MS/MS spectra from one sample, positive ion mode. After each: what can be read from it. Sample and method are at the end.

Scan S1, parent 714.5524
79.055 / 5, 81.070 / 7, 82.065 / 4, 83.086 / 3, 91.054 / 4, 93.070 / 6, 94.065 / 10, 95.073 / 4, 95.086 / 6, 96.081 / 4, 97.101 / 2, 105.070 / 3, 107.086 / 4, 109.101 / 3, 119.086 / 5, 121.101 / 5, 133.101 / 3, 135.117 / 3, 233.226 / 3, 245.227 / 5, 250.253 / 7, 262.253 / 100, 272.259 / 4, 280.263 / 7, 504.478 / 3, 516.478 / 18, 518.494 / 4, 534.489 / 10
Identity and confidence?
Tentatively the lipid HexCer 34:2;O3 (C40H75NO9, [M+H]+). Confidence 0.62. Retention time: 815 s.
Peaks: 79.055: C6H7+; 81.070: C6H9+; 91.054: C7H7+; 93.070: C7H9+; 94.065: C6H8N+; 95.086: C7H11+; 107.086: C8H11+; 119.086: C9H11+; 121.101: C9H13+; 245.227: C18H29+; 250.253: C17H32N+; 262.253: C18H32N+; 280.263: C18H34NO+; 516.478: C34H62NO2+; 534.489: C34H64NO3+

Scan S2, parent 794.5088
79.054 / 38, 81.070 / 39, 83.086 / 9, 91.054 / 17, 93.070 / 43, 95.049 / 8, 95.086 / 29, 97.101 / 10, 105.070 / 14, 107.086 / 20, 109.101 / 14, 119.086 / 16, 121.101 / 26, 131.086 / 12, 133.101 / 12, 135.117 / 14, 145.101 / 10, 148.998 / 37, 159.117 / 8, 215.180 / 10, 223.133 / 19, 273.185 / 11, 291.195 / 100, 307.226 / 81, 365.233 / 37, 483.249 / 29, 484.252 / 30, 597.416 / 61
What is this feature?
Ion C43H72NO12+, likely [M+NH4]+ of C43H68O12; structure open. Confidence 0.88. Retention time: 818 s.
Peaks: 79.054: C6H7+; 81.070: C6H9+; 83.086: C6H11+; 91.054: C7H7+; 93.070: C7H9+; 95.049: C6H7O+; 95.086: C7H11+; 97.101: C7H13+; 105.070: C8H9+; 107.086: C8H11+; 109.101: C8H13+; 119.086: C9H11+; 121.101: C9H13+; 131.086: C10H11+; 133.101: C10H13+; 135.117: C10H15+; 145.101: C11H13+; 159.117: C12H15+; 215.180: C16H23+; 223.133: C13H19O3+; 273.185: C18H25O2+; 291.195: C18H27O3+; 307.226: C19H31O3+; 365.233: C21H33O5+; 597.416: C37H57O6+

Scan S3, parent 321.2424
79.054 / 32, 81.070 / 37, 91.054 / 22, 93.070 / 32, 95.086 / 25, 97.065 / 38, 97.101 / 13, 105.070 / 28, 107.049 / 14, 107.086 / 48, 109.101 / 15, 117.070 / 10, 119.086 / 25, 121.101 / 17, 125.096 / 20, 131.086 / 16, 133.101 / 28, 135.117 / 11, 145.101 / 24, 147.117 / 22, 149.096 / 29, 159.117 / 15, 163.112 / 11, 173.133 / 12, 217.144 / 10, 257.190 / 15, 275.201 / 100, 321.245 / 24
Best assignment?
Tentatively the lipid FA 18:4;O ethyl ester (C20H32O3, [M+H]+). Confidence 0.69. Retention time: 828 s.
Peaks: 79.054: C6H7+; 81.070: C6H9+; 91.054: C7H7+; 93.070: C7H9+; 95.086: C7H11+; 97.065: C6H9O+; 97.101: C7H13+; 105.070: C8H9+; 107.049: C7H7O+; 107.086: C8H11+; 109.101: C8H13+; 117.070: C9H9+; 119.086: C9H11+; 121.101: C9H13+; 125.096: C8H13O+; 131.086: C10H11+; 133.101: C10H13+; 135.117: C10H15+; 145.101: C11H13+; 147.117: C11H15+; 149.096: C10H13O+; 159.117: C12H15+; 163.112: C11H15O+; 173.133: C13H17+; 257.190: C18H25O+; 275.201: C18H27O2+; 321.245: precursor

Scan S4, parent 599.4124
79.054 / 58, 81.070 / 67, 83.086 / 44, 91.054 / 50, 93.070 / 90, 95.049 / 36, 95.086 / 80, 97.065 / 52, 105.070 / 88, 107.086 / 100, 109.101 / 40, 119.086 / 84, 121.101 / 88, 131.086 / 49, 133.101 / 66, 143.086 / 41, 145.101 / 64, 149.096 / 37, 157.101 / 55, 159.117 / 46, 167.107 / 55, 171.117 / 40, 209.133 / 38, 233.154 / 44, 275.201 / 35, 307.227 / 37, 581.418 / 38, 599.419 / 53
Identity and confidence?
By mass alone: 171.117 C13H15+, 159.117 C12H15+, 157.101 C12H13+, 149.096 C10H13O+, 145.101 C11H13+, 143.086 C11H11+, 133.101 C10H13+, 131.086 C10H11+, 121.101 C9H13+, 119.086 C9H11+, 109.101 C8H13+, 107.086 C8H11+, 105.070 C8H9+, 97.065 C6H9O+, 95.086 C7H11+, 95.049 C6H7O+, 93.070 C7H9+, 91.054 C7H7+, 83.086 C6H11+, 81.070 C6H9+, 79.054 C6H7+. Often a marker: 91.054 (benzyl or tropylium); isomers are possible. No confident formula. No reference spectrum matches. Retention time: 798 s.

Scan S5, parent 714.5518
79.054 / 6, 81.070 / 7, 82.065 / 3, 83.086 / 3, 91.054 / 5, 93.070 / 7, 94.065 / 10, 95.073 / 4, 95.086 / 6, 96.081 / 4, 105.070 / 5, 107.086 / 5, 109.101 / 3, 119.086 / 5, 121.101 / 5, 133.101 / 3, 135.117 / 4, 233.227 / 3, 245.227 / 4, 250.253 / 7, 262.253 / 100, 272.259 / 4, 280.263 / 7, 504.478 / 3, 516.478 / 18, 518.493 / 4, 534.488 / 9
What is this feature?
Tentatively the lipid HexCer 34:2;O3 (C40H75NO9, [M+H]+). Confidence 0.62. Retention time: 767 s.
Peaks: 79.054: C6H7+; 81.070: C6H9+; 91.054: C7H7+; 93.070: C7H9+; 94.065: C6H8N+; 95.086: C7H11+; 105.070: C8H9+; 107.086: C8H11+; 119.086: C9H11+; 121.101: C9H13+; 250.253: C17H32N+; 262.253: C18H32N+; 272.259: C16H34NO2+; 280.263: C18H34NO+; 516.478: C34H62NO2+; 518.493: C34H64NO2+; 534.488: C34H64NO3+

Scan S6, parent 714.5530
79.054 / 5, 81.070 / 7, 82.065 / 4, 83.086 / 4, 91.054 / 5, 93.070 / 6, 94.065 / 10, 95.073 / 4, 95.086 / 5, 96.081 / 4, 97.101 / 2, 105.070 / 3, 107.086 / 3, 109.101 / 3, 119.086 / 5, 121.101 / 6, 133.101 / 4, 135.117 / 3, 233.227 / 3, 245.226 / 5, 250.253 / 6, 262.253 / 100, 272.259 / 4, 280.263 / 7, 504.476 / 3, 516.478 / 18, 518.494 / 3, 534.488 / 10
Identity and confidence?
Tentatively the lipid HexCer 34:2;O3 (C40H75NO9, [M+H]+). Confidence 0.62. Retention time: 825 s.
Peaks: 79.054: C6H7+; 81.070: C6H9+; 91.054: C7H7+; 93.070: C7H9+; 94.065: C6H8N+; 95.086: C7H11+; 96.081: C6H10N+; 119.086: C9H11+; 121.101: C9H13+; 245.226: C18H29+; 250.253: C17H32N+; 262.253: C18H32N+; 272.259: C16H34NO2+; 280.263: C18H34NO+; 516.478: C34H62NO2+; 534.488: C34H64NO3+

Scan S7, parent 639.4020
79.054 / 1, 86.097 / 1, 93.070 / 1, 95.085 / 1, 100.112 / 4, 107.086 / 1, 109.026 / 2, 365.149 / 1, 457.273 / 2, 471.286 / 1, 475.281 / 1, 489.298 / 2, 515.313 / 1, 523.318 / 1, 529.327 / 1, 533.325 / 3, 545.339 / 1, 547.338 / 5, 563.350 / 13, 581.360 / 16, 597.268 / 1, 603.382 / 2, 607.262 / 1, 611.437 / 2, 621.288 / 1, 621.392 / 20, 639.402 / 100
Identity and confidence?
Neutral losses: H2O to 621.392, 2 H2O to 603.382. Candidate ion formulas, none certain: C37H55N2O7+ (82% of fragment height). If right, neutral C37H54N2O7, [M+H]+. Under C37H55N2O7+: peaks explained: 621.392 C37H53N2O6+, 603.382 C37H51N2O5+, 581.360 C34H49N2O6+, 563.350 C34H47N2O5+, 547.338 C30H47N2O7+, 545.339 C34H45N2O4+, 529.327 C30H45N2O6+, 515.313 C29H43N2O6+, 489.298 C27H41N2O6+, 475.281 C26H39N2O6+, 471.286 C27H39N2O5+, 365.149 C21H21N2O4+, 107.086 C8H11+, 100.112 C6H14N+, 95.085 C7H11+, 86.097 C5H12N+. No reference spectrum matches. Retention time: 799 s.

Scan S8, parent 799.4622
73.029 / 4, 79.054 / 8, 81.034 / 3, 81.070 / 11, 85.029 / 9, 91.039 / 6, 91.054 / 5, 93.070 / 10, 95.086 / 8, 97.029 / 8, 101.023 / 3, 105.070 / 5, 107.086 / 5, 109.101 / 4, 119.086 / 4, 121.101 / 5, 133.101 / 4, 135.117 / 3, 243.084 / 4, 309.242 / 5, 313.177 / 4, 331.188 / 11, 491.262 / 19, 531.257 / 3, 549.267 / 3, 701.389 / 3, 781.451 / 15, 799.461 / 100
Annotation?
Neutral losses: H2O to 781.451. By mass alone: 135.117 C10H15+, 133.101 C10H13+, 121.101 C9H13+, 119.086 C9H11+, 109.101 C8H13+, 107.086 C8H11+, 105.070 C8H9+, 101.023 C4H5O3+, 97.029 C5H5O2+, 95.086 C7H11+, 93.070 C7H9+, 91.054 C7H7+, 91.039 C3H7O3+, 85.029 C4H5O2+, 81.070 C6H9+, 81.034 C5H5O+, 79.054 C6H7+, 73.029 C3H5O2+. Often a marker: 91.054 (benzyl or tropylium); isomers are possible. No confident formula. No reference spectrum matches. Retention time: 832 s.

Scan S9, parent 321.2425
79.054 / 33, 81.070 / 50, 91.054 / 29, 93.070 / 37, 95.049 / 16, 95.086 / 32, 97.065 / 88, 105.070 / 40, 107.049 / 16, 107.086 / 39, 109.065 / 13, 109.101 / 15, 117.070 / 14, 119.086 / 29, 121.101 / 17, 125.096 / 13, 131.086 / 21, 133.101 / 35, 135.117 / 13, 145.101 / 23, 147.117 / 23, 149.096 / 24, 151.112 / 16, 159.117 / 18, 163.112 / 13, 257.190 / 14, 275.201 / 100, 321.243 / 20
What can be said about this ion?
Tentatively the lipid FA 18:4;O ethyl ester (C20H32O3, [M+H]+). Confidence 0.69. Retention time: 819 s.
Peaks: 79.054: C6H7+; 81.070: C6H9+; 91.054: C7H7+; 93.070: C7H9+; 95.049: C6H7O+; 95.086: C7H11+; 97.065: C6H9O+; 105.070: C8H9+; 107.049: C7H7O+; 107.086: C8H11+; 109.065: C7H9O+; 109.101: C8H13+; 117.070: C9H9+; 119.086: C9H11+; 121.101: C9H13+; 125.096: C8H13O+; 131.086: C10H11+; 133.101: C10H13+; 135.117: C10H15+; 145.101: C11H13+; 147.117: C11H15+; 149.096: C10H13O+; 151.112: C10H15O+; 159.117: C12H15+; 163.112: C11H15O+; 257.190: C18H25O+; 275.201: C18H27O2+; 321.243: precursor

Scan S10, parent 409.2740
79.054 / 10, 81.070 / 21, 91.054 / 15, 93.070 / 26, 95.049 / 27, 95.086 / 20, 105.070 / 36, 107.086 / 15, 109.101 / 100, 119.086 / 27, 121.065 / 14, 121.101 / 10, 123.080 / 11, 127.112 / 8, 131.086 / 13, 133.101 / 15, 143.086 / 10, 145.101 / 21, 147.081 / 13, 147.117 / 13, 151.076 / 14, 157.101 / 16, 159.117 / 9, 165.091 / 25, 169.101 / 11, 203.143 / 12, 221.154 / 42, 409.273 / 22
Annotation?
Ion C27H37O3+, likely [M+H]+ of C27H36O3; structure open. Confidence 0.81. Retention time: 782 s.
Peaks: 79.054: C6H7+; 81.070: C6H9+; 91.054: C7H7+; 93.070: C7H9+; 95.049: C6H7O+; 95.086: C7H11+; 105.070: C8H9+; 107.086: C8H11+; 109.101: C8H13+; 119.086: C9H11+; 121.065: C8H9O+; 121.101: C9H13+; 123.080: C8H11O+; 127.112: C8H15O+; 131.086: C10H11+; 133.101: C10H13+; 143.086: C11H11+; 145.101: C11H13+; 147.081: C10H11O+; 147.117: C11H15+; 151.076: C9H11O2+; 157.101: C12H13+; 159.117: C12H15+; 165.091: C10H13O2+; 169.101: C13H13+; 203.143: C14H19O+; 221.154: C14H21O2+; 409.273: precursor
Possible structures for C27H36O3 [M+H]+ (probability): Apo-10'-violaxanthal, CC(C=CC=O)=CC=CC=C(C)C=CC=C(C)C=CC12OC1(C)CC(O)CC2(C)C: 0.23; CC(C=CC=O)=CC=CC=C(C)C=CC=C(C)C1C=C2C(C)(C)CC(O)CC2(C)O1 (in silico): 0.05; CC(=O)CCCC(C)(C)C(=O)C=CC(C)=CC=CC(C)=CC=CC=C(C)C=CC=O: 0.03; other: 0.69

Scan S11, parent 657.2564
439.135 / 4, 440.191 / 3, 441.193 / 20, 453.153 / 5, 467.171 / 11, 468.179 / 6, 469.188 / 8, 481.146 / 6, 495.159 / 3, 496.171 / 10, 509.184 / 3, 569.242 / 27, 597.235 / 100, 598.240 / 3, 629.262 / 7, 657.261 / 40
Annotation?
Ion C35H37N4O9+, likely [M+H]+ of C35H36N4O9; structure open. Confidence 0.72. Retention time: 811 s.
Peaks: 441.193: C26H25N4O3+; 496.171: C25H26N3O8+; 597.235: C33H33N4O7+; 629.262: C34H37N4O8+; 657.261: precursor

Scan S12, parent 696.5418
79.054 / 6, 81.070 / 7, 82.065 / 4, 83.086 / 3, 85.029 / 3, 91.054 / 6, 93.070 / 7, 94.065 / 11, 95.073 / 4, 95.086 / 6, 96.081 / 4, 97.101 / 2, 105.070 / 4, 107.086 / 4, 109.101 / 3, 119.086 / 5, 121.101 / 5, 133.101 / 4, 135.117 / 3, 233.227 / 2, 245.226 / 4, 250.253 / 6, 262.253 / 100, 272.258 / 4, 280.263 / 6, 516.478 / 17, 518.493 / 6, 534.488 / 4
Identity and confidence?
Tentatively the lipid HexCer 34:3;O2 (C40H73NO8, [M+H]+). Confidence 0.56. Retention time: 787 s.
Peaks: 79.054: C6H7+; 81.070: C6H9+; 82.065: C5H8N+; 91.054: C7H7+; 93.070: C7H9+; 94.065: C6H8N+; 95.086: C7H11+; 96.081: C6H10N+; 105.070: C8H9+; 107.086: C8H11+; 119.086: C9H11+; 121.101: C9H13+; 245.226: C18H29+; 250.253: C17H32N+; 262.253: C18H32N+; 272.258: C16H34NO2+; 280.263: C18H34NO+; 516.478: C34H62NO2+; 518.493: C34H64NO2+

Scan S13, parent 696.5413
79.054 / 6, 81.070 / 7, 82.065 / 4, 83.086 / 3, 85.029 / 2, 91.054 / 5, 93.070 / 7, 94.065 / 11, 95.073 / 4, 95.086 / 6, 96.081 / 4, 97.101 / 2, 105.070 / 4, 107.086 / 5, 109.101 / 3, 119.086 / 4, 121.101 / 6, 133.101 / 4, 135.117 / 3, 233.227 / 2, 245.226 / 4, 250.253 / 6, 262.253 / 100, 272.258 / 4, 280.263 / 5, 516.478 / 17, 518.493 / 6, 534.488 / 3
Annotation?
Tentatively the lipid HexCer 34:3;O2 (C40H73NO8, [M+H]+). Confidence 0.56. Retention time: 766 s.
Peaks: 79.054: C6H7+; 81.070: C6H9+; 91.054: C7H7+; 93.070: C7H9+; 94.065: C6H8N+; 95.086: C7H11+; 96.081: C6H10N+; 107.086: C8H11+; 119.086: C9H11+; 121.101: C9H13+; 245.226: C18H29+; 250.253: C17H32N+; 262.253: C18H32N+; 280.263: C18H34NO+; 516.478: C34H62NO2+; 518.493: C34H64NO2+

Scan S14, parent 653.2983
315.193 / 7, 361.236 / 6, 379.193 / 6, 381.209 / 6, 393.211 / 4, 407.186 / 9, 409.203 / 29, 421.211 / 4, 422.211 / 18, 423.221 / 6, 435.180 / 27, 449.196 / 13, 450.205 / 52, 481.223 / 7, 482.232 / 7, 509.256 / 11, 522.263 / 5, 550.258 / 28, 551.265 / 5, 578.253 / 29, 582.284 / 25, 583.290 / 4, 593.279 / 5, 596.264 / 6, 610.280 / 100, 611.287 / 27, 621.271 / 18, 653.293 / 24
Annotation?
Ion C37H41N4O7+, likely [M+H]+ of C37H40N4O7; structure open. Class: Tetrapyrroles and derivatives. This scan alone may not settle the call. Confidence 0.73. Retention time: 831 s.
Peaks: 315.193: C15H27N2O5+; 381.209: C25H25N4+; 409.203: C26H25N4O+; 421.211: C25H29N2O4+; 422.211: C29H28NO2+; 435.180: C26H27O6+; 522.263: C34H36NO4+; 550.258: C35H36NO5+; 551.265: C33H35N4O4+; 578.253: C36H36NO6+; 582.284: C36H40NO6+; 596.264: C36H38NO7+; 611.287: C35H39N4O6+; 621.271: C36H37N4O6+; 653.293: precursor

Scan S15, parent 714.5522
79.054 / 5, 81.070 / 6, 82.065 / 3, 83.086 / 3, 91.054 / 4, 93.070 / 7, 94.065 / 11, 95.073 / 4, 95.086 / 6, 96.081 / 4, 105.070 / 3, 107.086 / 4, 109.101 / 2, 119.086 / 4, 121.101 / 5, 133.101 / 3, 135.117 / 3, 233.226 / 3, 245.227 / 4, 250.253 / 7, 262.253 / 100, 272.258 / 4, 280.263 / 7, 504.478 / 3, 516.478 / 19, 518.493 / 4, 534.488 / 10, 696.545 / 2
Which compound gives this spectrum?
Tentatively the lipid HexCer 34:2;O3 (C40H75NO9, [M+H]+). Confidence 0.62. Retention time: 797 s.
Peaks: 79.054: C6H7+; 81.070: C6H9+; 91.054: C7H7+; 93.070: C7H9+; 94.065: C6H8N+; 95.086: C7H11+; 121.101: C9H13+; 245.227: C18H29+; 250.253: C17H32N+; 262.253: C18H32N+; 272.258: C16H34NO2+; 280.263: C18H34NO+; 516.478: C34H62NO2+; 518.493: C34H64NO2+; 534.488: C34H64NO3+

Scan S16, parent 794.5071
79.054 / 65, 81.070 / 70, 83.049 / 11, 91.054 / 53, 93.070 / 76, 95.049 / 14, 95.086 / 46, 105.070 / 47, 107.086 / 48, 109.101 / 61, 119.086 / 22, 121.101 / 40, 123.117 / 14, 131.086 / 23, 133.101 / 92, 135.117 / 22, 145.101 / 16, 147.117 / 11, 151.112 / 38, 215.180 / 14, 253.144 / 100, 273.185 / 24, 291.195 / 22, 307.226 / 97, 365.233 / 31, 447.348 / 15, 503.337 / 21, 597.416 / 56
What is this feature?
By mass alone: 151.112 C10H15O+, 147.117 C11H15+, 145.101 C11H13+, 135.117 C10H15+, 133.101 C10H13+, 131.086 C10H11+, 123.117 C9H15+, 121.101 C9H13+, 119.086 C9H11+, 109.101 C8H13+, 107.086 C8H11+, 105.070 C8H9+, 95.086 C7H11+, 95.049 C6H7O+, 93.070 C7H9+, 91.054 C7H7+, 83.049 C5H7O+, 81.070 C6H9+, 79.054 C6H7+. Often a marker: 91.054 (benzyl or tropylium); isomers are possible. No confident formula. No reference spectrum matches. Retention time: 832 s.

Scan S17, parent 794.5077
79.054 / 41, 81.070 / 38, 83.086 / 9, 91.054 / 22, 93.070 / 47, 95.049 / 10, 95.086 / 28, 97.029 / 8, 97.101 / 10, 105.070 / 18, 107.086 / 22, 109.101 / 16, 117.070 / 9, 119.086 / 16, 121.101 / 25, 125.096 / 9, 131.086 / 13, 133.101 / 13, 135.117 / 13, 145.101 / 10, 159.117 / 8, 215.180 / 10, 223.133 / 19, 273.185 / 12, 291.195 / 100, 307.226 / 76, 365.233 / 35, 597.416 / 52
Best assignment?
Ion C43H72NO12+, likely [M+NH4]+ of C43H68O12; structure open. Confidence 0.90. Retention time: 815 s.
Peaks: 79.054: C6H7+; 81.070: C6H9+; 83.086: C6H11+; 91.054: C7H7+; 93.070: C7H9+; 95.049: C6H7O+; 95.086: C7H11+; 97.029: C5H5O2+; 97.101: C7H13+; 105.070: C8H9+; 107.086: C8H11+; 109.101: C8H13+; 117.070: C9H9+; 119.086: C9H11+; 121.101: C9H13+; 125.096: C8H13O+; 131.086: C10H11+; 133.101: C10H13+; 135.117: C10H15+; 145.101: C11H13+; 159.117: C12H15+; 215.180: C16H23+; 223.133: C13H19O3+; 273.185: C18H25O2+; 291.195: C18H27O3+; 307.226: C19H31O3+; 365.233: C21H33O5+; 597.416: C37H57O6+

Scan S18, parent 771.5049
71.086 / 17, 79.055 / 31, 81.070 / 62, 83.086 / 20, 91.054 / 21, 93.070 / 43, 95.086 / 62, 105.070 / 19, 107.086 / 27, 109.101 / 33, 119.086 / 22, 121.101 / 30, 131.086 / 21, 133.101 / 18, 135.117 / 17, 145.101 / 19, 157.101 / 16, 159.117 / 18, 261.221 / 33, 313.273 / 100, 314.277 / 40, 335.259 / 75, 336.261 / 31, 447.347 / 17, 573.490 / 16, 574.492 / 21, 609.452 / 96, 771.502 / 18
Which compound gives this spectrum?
Neutral losses: C6H10O5 to 609.452. By mass alone: 159.117 C12H15+, 157.101 C12H13+, 145.101 C11H13+, 135.117 C10H15+, 133.101 C10H13+, 131.086 C10H11+, 121.101 C9H13+, 119.086 C9H11+, 109.101 C8H13+, 107.086 C8H11+, 105.070 C8H9+, 95.086 C7H11+, 93.070 C7H9+, 91.054 C7H7+, 83.086 C6H11+, 81.070 C6H9+, 79.055 C6H7+, 71.086 C5H11+. Often a marker: 91.054 (benzyl or tropylium); isomers are possible. No confident formula. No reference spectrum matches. Retention time: 792 s.

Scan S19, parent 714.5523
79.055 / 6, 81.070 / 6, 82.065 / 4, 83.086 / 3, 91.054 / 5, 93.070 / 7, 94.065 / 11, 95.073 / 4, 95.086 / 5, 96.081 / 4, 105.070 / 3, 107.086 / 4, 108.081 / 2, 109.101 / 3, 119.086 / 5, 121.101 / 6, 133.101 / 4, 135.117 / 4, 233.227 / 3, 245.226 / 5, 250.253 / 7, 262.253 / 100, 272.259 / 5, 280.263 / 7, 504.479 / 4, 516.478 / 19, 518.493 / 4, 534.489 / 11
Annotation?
Tentatively the lipid HexCer 34:2;O3 (C40H75NO9, [M+H]+). Confidence 0.62. Retention time: 806 s.
Peaks: 79.055: C6H7+; 81.070: C6H9+; 82.065: C5H8N+; 91.054: C7H7+; 93.070: C7H9+; 94.065: C6H8N+; 95.086: C7H11+; 96.081: C6H10N+; 107.086: C8H11+; 119.086: C9H11+; 121.101: C9H13+; 245.226: C18H29+; 250.253: C17H32N+; 262.253: C18H32N+; 272.259: C16H34NO2+; 280.263: C18H34NO+; 516.478: C34H62NO2+; 534.489: C34H64NO3+

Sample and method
Source: Solanum lycopersicum
Mass spectrometer: Q Exactive
This injection: extract: methanol-water (1:1); material: Leaves; method: Scherzo column, positive ESI, Q Exactive
Dataset: Tomato Endophyte Positive Mode
